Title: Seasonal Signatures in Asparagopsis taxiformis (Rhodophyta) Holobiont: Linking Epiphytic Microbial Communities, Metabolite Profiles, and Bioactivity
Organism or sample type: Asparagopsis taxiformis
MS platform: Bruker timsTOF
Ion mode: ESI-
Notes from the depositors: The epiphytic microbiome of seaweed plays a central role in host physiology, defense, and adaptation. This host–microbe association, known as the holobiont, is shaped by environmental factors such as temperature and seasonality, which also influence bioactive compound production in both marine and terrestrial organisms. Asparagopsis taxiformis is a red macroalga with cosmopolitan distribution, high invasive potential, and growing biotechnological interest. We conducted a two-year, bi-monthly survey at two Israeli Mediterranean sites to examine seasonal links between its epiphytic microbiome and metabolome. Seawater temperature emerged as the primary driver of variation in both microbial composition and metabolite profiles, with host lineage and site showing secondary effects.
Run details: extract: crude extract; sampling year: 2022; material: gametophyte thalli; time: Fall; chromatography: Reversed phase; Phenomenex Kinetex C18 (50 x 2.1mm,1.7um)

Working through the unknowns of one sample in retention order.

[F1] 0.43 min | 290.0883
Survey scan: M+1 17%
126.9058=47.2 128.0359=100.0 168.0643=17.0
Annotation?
Ion C11H16NO8-, likely [M-H]- of C11H17NO8; structure open. Confidence 0.78.
Ranked candidates for C11H17NO8 [M-H]-: O=CC(O)C(O)C(O)C(O)COC(=O)C1CCC(=O)N1: 28%; none of these: 72%
Peaks: 128.0359 = C5H6NO3-

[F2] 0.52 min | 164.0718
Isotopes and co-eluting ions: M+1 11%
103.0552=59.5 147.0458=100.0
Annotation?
Ion C9H10NO2-, likely [M-H]- of C9H11NO2; structure open. Confidence 0.78.
Ranked candidates for C9H11NO2 [M-H]-: Phenylalanine, NC(Cc1ccccc1)C(=O)O: 13%; none of these: 87%
Peaks: 103.0552 = C8H7- (loss of CH3NO2); 147.0458 = C9H7O2- (loss of NH3)

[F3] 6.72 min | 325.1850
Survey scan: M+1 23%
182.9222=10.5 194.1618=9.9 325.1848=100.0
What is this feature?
Composition C18H29O3S-; not identified further. This scan alone may not settle the call.

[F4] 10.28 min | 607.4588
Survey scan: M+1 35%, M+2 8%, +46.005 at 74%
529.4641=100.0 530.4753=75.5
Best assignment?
Ion C36H63O7-, likely [M+HCOO]- of C35H62O5; structure open. This scan alone may not settle the call. Confidence 0.83.
Peaks: 529.4641 = C35H61O3- (loss of CH2O4)
